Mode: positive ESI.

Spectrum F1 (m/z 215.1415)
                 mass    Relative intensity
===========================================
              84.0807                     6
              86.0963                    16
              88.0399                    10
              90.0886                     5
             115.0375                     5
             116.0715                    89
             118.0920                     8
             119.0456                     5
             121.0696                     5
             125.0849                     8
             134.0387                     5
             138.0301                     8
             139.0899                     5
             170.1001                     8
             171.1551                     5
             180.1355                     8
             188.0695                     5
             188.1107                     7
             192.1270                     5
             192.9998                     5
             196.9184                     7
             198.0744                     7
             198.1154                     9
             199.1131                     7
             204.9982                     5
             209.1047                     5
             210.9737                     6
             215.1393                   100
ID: C10H19N2O3+; most likely C10H18N2O3 as [M+H]+. No structure assigned. Class: Carboxylic acids and derivatives. This scan alone may not settle the call. Estimated probability 0.89. Elutes at 1.3 min.
Peak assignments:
- 215.1393: C10H19N2O3+ (precursor)
- 119.0456: C3H7N2O3+ (C7H12 lost)
- 116.0715: C5H10NO2+ (C5H9NO lost)
- 88.0399: C3H6NO2+ (C7H13NO lost)
- 86.0963: C5H12N+ (C5H7NO3 lost)
- 84.0807: C5H10N+ (C5H9NO3 lost)

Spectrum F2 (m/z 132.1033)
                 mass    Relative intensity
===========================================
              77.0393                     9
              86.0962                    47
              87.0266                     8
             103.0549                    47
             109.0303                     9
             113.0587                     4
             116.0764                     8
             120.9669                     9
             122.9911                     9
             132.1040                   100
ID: Best ion formula, uncertain: C6H14NO2+. Elutes at 1.3 min.

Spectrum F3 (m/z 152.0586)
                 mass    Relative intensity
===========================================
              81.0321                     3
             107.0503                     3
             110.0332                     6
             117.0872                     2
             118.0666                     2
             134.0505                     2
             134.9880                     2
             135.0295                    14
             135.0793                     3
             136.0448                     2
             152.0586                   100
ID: Best ion formula, uncertain: C5H6N5O+. This scan alone may not settle the call. Elutes at 1.3 min.

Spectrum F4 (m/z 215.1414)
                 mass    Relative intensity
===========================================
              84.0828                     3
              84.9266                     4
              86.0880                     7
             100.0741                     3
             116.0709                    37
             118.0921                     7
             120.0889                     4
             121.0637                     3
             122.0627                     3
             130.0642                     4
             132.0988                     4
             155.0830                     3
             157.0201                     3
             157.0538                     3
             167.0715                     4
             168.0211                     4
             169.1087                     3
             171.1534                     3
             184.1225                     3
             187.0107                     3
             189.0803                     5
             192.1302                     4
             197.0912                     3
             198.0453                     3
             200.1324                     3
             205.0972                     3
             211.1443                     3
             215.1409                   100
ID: C10H19N2O3+; most likely C10H18N2O3 as [M+H]+. No structure assigned. Class: Carboxylic acids and derivatives. This scan alone may not settle the call. Estimated probability 0.85. Elutes at 1.3 min.
Peak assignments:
- 215.1409: C10H19N2O3+ (precursor)
- 155.0830: C7H11N2O2+ (C3H8O lost)
- 116.0709: C5H10NO2+ (C5H9NO lost)

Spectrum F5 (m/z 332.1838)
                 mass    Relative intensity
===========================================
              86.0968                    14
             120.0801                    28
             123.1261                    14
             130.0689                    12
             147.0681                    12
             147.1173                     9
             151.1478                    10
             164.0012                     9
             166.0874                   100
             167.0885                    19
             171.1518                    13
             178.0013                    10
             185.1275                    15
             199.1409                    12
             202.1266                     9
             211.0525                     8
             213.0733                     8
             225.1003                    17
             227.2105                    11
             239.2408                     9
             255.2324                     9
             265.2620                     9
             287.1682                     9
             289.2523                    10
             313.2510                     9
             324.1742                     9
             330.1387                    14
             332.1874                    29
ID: Best ion formula, uncertain: C14H26N3O6+. The call may need more than this one scan. Estimated probability 0.55. Elutes at 1.3 min.
Peak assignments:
- 166.0874: C9H12NO2+ (C5H14N2O4 lost)
- 151.1478: C11H19+ (C3H7N3O6 lost)
- 147.1173: C11H15+ (C3H11N3O6 lost)
- 86.0968: C5H12N+

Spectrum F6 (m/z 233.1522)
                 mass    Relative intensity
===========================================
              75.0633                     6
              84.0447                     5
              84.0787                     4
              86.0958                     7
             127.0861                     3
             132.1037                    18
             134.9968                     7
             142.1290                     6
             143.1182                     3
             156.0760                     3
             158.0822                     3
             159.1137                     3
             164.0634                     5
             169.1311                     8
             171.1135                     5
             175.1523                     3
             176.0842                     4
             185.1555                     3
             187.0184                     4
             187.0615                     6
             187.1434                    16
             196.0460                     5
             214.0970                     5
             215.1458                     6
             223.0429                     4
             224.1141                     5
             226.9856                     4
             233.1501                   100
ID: Best ion formula, uncertain: C10H21N2O4+. Elutes at 1.3 min.

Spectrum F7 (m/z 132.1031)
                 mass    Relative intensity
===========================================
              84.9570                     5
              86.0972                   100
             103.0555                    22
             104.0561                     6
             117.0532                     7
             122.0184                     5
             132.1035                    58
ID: [M+H]+ of C6H13NO2; a weak lead is Leucine, CC(C)CC(N)C(=O)O or something close to it. Class: Carboxylic acids and derivatives. Estimated probability 0.60. Elutes at 1.3 min.
Peak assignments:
- 132.1035: C6H14NO2+ (precursor)
- 86.0972: C5H12N+ (CH2O2 lost)
Possible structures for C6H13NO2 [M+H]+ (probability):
- Leucine, CC(C)CC(N)C(=O)O, p=0.30
- Isoleucine, CCC(C)C(N)C(=O)O, p=0.05
- none of these, p=0.65

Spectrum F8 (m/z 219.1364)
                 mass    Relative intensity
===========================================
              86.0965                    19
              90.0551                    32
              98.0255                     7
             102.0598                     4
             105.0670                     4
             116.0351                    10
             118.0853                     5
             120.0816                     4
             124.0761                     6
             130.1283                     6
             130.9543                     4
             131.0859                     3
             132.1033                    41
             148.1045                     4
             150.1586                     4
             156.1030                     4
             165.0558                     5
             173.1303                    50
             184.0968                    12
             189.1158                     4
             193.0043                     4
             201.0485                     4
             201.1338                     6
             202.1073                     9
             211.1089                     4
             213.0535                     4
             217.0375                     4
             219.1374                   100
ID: Mass differences fit CH2O2 to 173.1303. Tentative formulas, best first: C9H19N2O4+, score 0.75. Top candidate: [M+H]+ of C9H18N2O4. Under C9H19N2O4+: fragments: 202.1073 C9H16NO4+, 184.0968 C9H14NO3+, 173.1303 C8H17N2O2+, 156.1030 C8H14NO2+, 132.1033 C6H14NO2+, 124.0761 C7H10NO+, 120.0816 C8H10N+, 116.0351 C4H6NO3+, 105.0670 C3H9N2O2+, 98.0255 C4H4NO2+, 90.0551 C3H8NO2+, 86.0965 C5H12N+. Elutes at 1.3 min.

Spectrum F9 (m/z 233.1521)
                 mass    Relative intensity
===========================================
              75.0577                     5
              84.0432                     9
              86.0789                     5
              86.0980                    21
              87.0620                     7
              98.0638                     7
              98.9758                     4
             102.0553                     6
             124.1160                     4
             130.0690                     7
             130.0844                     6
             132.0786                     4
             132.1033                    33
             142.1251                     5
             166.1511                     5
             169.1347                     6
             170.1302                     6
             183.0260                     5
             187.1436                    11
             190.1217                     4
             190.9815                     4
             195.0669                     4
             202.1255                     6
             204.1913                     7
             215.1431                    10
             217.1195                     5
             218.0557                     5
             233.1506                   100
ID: The ion is C10H21N2O4+. This scan alone may not settle the call. Elutes at 1.3 min.

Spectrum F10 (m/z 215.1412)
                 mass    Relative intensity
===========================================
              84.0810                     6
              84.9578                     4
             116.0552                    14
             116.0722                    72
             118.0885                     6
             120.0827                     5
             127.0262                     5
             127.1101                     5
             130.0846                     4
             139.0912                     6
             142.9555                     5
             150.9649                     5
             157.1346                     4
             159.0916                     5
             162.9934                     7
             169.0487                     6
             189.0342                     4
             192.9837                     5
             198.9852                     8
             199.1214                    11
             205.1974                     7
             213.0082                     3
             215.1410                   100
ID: C10H19N2O3+; most likely C10H18N2O3 as [M+H]+. No structure assigned. This scan alone may not settle the call. Estimated probability 0.71. Elutes at 1.3 min.
Peak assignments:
- 215.1410: C10H19N2O3+ (precursor)
- 157.1346: C8H17N2O+ (C2H2O2 lost)
- 120.0827: C8H10N+ (C2H9NO3 lost)
- 116.0722: C5H10NO2+ (C5H9NO lost)
- 84.0810: C5H10N+ (C5H9NO3 lost)

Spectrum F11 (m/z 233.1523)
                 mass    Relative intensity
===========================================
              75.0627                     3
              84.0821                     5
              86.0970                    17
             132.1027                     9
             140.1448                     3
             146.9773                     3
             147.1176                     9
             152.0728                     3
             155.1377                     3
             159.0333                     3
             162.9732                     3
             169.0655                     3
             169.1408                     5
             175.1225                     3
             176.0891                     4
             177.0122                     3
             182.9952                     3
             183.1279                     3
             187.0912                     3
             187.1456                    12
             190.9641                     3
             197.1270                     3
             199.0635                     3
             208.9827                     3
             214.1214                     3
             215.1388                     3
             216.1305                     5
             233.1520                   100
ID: The ion is C10H21N2O4+. This scan alone may not settle the call. Elutes at 1.3 min.

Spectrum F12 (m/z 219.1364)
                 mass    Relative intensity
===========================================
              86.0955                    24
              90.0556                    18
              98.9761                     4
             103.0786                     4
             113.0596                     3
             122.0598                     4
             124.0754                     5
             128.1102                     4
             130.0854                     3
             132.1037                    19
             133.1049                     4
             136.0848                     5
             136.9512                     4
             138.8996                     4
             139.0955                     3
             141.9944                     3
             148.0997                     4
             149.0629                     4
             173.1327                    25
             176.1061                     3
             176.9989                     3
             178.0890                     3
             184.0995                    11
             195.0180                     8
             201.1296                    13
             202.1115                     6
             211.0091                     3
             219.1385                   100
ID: Mass differences fit NH3 to 202.1115, H2O + NH3 to 184.0995. Fragments with one fitting formula: 132.1037 C6H14NO2+, 90.0556 C3H8NO2+. Elutes at 1.3 min.

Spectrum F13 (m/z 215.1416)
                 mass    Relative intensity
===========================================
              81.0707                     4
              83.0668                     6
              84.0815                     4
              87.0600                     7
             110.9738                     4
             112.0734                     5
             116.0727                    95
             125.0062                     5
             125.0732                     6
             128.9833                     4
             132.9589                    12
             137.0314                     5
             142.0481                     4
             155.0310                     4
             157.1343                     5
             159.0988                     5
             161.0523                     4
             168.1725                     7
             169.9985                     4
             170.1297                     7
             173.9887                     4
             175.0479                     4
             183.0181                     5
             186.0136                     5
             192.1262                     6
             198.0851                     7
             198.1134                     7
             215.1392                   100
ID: The ion is C10H19N2O3+. This scan alone may not settle the call. Elutes at 1.3 min.

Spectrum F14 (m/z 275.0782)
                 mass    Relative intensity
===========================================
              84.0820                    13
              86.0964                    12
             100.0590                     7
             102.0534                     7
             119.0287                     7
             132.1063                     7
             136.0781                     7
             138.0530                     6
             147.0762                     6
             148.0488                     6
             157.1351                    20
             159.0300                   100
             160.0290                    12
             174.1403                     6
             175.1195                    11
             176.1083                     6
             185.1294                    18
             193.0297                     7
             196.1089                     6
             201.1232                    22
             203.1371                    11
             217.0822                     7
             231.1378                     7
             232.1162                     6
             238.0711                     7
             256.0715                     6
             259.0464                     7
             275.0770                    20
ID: C10H12N4NaO4+; most likely C10H12N4O4 as [M+Na]+. No structure assigned. Another ion of the same compound would help confirm this. Estimated probability 0.76. Elutes at 1.3 min.
Peak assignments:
- 275.0770: C10H12N4NaO4+ (precursor)
- 259.0464: C9H8N4NaO4+ (CH4 lost)
- 148.0488: C5H7N3NaO+ (C5H5NO3 lost)
- 84.0820: C5H10N+ (C5H2N3NaO4 lost)

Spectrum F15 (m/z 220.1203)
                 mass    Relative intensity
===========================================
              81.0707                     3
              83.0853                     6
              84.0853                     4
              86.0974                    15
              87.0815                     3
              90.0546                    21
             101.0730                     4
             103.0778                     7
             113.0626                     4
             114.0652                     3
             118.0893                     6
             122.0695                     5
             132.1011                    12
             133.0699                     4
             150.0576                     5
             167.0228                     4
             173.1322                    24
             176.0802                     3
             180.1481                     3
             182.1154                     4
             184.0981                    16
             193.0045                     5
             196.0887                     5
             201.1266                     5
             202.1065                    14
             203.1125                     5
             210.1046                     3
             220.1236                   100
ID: Fragments with one fitting formula: 86.0974 C5H12N+, 83.0853 C6H11+, 81.0707 C6H9+. Elutes at 1.4 min.

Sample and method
Species: Mus musculus
Instrument: maXis
Health: NASH, adenomas, CD8KO
Material: feces
Strain: C57Bl/6
Method: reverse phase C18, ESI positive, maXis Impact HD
Time: 11 months
Genotype: Cd8a knockout
Extract: ethanol-water (9:1)
Treatment: normal chow diet
Antibiotics: none
Study: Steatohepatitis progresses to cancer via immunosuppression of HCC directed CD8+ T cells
